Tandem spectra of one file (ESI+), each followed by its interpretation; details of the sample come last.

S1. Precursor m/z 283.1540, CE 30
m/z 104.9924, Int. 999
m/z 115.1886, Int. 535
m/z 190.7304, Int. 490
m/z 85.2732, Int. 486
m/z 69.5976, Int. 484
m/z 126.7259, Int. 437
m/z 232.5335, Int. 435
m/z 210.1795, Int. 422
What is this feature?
Ion formula C15H23O5+; adduct and structure open. Possibly formed in the source. Some main peaks are unassigned, so the spectrum may be mixed. The spectrum may be mixed. It comes off at 1613 s.

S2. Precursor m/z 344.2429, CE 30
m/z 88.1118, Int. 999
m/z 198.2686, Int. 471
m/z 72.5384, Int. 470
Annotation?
Best ion formula, uncertain: C18H34NO5+. A better scan would help confirm this. The spectrum may be mixed. It comes off at 1613 s.
Peak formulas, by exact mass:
  m/z 88.1118 C5H14N+

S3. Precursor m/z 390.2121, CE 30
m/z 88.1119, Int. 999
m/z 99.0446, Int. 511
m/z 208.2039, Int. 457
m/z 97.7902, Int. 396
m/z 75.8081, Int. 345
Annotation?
Best ion formula, uncertain: C18H32NO8+. A better scan would help confirm this. The spectrum may be mixed. It comes off at 1614 s.
Peak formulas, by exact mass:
  m/z 99.0446 C5H7O2+

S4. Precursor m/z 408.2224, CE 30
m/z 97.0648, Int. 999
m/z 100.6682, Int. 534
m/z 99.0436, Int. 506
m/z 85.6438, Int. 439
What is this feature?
Best ion formula, uncertain: C18H34NO9+. This ion alone may not settle the call. The spectrum may be mixed. It comes off at 1614 s.
Peak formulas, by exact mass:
  m/z 99.0436 C5H7O2+
  m/z 97.0648 C6H9O+

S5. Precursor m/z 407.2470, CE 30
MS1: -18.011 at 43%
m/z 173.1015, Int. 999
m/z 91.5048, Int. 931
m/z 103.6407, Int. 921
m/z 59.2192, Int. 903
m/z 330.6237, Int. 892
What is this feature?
Best ion formula, uncertain: C19H36NO8+. What was isolated is the M+1 isotope of that ion. It comes off at 1614 s.

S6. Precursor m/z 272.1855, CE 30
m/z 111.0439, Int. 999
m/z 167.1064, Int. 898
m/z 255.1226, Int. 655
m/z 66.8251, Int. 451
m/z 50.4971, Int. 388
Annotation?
Ion formula C14H26NO4+; adduct and structure open. A better scan would help confirm this. The spectrum may be mixed. It comes off at 1614 s.
Peak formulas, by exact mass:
  m/z 167.1064 C10H15O2+ (loss of C4H11NO2)
  m/z 111.0439 C6H7O2+ (loss of C8H19NO2)

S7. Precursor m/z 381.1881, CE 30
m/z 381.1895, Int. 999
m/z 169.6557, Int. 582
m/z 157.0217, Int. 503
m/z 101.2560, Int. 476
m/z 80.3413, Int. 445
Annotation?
Best ion formula, uncertain: C18H30NaO7+. This ion alone may not settle the call. Some main peaks are unassigned, so the spectrum may be mixed. The spectrum may be mixed. It comes off at 1614 s.

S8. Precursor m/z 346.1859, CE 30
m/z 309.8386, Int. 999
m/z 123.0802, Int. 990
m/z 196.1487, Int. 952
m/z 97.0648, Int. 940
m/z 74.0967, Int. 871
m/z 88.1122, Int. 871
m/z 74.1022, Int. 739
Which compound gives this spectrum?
Best ion formula, uncertain: C16H28NO7+. A better scan would help confirm this. The spectrum may be mixed. It comes off at 1614 s.
Peak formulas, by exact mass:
  m/z 123.0802 C8H11O+
  m/z 97.0648 C6H9O+
  m/z 88.1122 C5H14N+
  m/z 74.0967 C4H12N+

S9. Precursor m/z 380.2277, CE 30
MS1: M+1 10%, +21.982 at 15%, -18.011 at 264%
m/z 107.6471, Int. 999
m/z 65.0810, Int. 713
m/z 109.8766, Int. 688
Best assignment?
Ion formula C17H34NO8+; adduct and structure open. A better scan would help confirm this. Some main peaks are unassigned, so the spectrum may be mixed. It comes off at 1614 s.

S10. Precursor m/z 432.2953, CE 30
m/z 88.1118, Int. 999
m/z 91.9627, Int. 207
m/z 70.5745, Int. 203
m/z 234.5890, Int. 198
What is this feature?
Best ion formula, uncertain: C22H42NO7+. A better scan would help confirm this. The spectrum may be mixed. It comes off at 1615 s.
Peak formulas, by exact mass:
  m/z 88.1118 C5H14N+

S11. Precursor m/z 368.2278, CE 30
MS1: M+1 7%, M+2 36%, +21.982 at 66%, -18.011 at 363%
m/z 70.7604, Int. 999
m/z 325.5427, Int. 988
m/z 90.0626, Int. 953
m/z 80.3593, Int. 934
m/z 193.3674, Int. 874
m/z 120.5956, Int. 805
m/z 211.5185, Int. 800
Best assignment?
Best ion formula, uncertain: C16H34NO8+. This ion alone may not settle the call. Some main peaks are unassigned, so the spectrum may be mixed. It comes off at 1615 s.

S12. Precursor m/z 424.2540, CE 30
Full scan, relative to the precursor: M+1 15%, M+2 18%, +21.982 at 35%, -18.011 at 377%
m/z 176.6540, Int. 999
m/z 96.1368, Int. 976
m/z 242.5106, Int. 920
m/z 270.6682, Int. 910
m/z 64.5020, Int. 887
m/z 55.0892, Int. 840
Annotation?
Best ion formula, uncertain: C19H38NO9+. This ion alone may not settle the call. Some main peaks are unassigned, so the spectrum may be mixed. It comes off at 1615 s.

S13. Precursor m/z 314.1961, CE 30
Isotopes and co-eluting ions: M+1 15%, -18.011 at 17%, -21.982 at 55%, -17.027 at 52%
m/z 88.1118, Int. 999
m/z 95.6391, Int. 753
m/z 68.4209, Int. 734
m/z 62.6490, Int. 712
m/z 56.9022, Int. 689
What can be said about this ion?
Best ion formula, uncertain: C16H28NO5+. This ion alone may not settle the call. Some main peaks are unassigned, so the spectrum may be mixed. It comes off at 1615 s.

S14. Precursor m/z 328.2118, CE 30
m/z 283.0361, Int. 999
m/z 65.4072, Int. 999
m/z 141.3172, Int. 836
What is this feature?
Best ion formula, uncertain: C17H30NO5+. A better scan would help confirm this. Some main peaks are unassigned, so the spectrum may be mixed. The spectrum may be mixed. It comes off at 1615 s.

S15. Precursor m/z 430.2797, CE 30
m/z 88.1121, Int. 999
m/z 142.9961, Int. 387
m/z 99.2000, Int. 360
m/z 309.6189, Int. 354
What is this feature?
Best ion formula, uncertain: C22H40NO7+. This ion alone may not settle the call. The spectrum may be mixed. It comes off at 1615 s.

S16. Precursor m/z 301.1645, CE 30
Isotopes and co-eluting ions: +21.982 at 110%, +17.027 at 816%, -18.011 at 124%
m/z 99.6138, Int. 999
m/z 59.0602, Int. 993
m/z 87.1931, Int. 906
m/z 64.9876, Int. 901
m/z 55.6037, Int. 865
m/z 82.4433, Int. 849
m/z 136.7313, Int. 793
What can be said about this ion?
Best ion formula, uncertain: C15H25O6+. This ion alone may not settle the call. Some main peaks are unassigned, so the spectrum may be mixed. It comes off at 1615 s.

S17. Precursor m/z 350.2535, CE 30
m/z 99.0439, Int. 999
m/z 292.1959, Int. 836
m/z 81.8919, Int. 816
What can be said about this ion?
Best ion formula, uncertain: C17H36NO6+. A better scan would help confirm this. Some main peaks are unassigned, so the spectrum may be mixed. The spectrum may be mixed. It comes off at 1615 s.

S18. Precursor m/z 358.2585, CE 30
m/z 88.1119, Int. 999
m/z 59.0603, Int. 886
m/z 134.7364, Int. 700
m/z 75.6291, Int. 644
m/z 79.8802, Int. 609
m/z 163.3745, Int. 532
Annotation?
Best ion formula, uncertain: C19H36NO5+. A better scan would help confirm this. Some main peaks are unassigned, so the spectrum may be mixed. The spectrum may be mixed. It comes off at 1615 s.

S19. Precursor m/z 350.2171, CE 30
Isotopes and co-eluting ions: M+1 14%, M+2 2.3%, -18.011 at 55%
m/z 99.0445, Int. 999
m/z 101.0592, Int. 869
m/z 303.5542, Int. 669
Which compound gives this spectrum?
Best ion formula, uncertain: C16H32NO7+. It comes off at 1616 s.
Peak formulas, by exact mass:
  m/z 101.0592 C5H9O2+
  m/z 99.0445 C5H7O2+

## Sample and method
Organism or sample type: Caenorhabditis elegans
MS platform: Thermo Orbitrap ID-X Tribrid
Study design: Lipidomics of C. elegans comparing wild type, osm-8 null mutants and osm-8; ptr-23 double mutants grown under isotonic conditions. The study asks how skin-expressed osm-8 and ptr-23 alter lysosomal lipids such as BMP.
Material: whole worms (day 1 adults)
Medium: NGM plates with OP50, 51 mM NaCl
Genotype: wild type
Method: positive mode lipidomics, C18
Time: day 1 adult
Title: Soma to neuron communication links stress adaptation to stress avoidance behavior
